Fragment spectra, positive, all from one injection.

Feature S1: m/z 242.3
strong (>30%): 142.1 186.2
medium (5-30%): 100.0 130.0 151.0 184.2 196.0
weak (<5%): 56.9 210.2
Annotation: Tentative composition C16H36N+. Retention 24.4 min.

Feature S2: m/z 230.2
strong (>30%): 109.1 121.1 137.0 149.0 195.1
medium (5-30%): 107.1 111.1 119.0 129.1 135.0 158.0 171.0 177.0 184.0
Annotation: Tentative composition C12H24NO3+. Retention 24.6 min.

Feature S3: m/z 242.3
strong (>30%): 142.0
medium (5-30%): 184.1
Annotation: Tentative composition C16H36N+. Retention 25.1 min.

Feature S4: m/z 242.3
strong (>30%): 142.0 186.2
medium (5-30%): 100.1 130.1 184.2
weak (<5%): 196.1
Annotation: Tentative composition C16H36N+. Retention 25.6 min.

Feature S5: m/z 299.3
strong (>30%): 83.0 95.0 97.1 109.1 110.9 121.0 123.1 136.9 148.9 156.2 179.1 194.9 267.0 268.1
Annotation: Tentative composition C18H35O3+. Retention 26.3 min.

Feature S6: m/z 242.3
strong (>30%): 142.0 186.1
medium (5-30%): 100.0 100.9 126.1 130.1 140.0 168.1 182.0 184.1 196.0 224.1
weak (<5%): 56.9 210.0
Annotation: Tentative composition C16H36N+. Retention 26.4 min.

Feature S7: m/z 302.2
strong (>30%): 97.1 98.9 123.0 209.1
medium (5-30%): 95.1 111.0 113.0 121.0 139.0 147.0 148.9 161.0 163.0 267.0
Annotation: Tentative composition C15H28NO5+. Retention 26.6 min.

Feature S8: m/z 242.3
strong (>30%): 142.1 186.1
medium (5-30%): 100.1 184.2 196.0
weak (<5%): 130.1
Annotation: Tentative composition C16H36N+. Retention 27.0 min.

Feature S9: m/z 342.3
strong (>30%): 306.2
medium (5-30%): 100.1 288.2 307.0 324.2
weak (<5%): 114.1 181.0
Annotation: Tentative composition C19H36NO4+. A better scan would help confirm this. Retention 27.1 min.

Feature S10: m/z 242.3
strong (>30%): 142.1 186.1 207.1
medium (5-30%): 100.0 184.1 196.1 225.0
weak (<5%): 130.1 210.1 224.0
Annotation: Tentative composition C16H36N+. Retention 28.1 min.

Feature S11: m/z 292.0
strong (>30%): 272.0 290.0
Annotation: Likely inorganic or metal-containing ion. (p = 0.80). Retention 28.3 min.

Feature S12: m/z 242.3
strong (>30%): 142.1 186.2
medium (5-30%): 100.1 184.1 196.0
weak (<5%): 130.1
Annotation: Tentative composition C16H36N+. Retention 29.2 min.

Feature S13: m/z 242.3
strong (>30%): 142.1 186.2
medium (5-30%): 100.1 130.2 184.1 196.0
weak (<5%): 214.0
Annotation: Tentative composition C16H36N+. Retention 30.3 min.

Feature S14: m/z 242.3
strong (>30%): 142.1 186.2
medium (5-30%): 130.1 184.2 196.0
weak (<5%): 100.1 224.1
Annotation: Tentative composition C16H36N+. Retention 30.9 min.

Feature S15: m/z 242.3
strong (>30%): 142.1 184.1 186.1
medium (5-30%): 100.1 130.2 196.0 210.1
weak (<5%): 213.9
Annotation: Tentative composition C16H36N+. Retention 31.5 min.

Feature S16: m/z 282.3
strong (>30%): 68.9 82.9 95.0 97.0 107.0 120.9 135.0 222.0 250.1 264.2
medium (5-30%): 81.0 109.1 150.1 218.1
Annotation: Tentative composition C18H36NO+. Retention 32.4 min.

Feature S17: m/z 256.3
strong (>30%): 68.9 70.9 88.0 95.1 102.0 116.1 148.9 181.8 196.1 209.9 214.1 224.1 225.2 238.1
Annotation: Tentative composition C16H34NO+. Retention 32.6 min.

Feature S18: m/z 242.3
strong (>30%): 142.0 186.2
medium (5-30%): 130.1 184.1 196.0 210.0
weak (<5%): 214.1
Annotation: Tentative composition C16H36N+. Retention 33.3 min.

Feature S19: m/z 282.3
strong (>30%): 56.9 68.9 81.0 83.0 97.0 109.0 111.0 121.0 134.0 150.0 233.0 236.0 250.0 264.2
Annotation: Tentative composition C18H36NO+. Retention 33.5 min.

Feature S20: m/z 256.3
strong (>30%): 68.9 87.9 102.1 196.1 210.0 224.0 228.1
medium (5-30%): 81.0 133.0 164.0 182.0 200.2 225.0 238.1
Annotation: Tentative composition C16H34NO+. Retention 33.7 min.

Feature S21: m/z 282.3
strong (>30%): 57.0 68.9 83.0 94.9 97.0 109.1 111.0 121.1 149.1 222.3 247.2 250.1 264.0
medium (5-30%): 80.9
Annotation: Tentative composition C18H36NO+. Retention 34.1 min.

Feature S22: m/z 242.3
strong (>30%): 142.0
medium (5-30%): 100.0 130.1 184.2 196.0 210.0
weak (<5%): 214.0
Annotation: Tentative composition C16H36N+. Retention 34.1 min.

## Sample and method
Source given for the study: grassland soil
Mass spectrometer: Orbitrap Fusion
Study design: Water extract of grassland soil from a prairie biological station was analysed by LC-MS as a tutorial dataset.
Preparation in this study: Soil extracted with water; analysed by LC-MS on an Orbitrap Fusion.
Setting: prairie grassland
Extract: water
Material: soil
Method: Orbitrap Fusion
Project: Konza Prairie soil LCMS analysis
Keywords: soil, metals, grassland
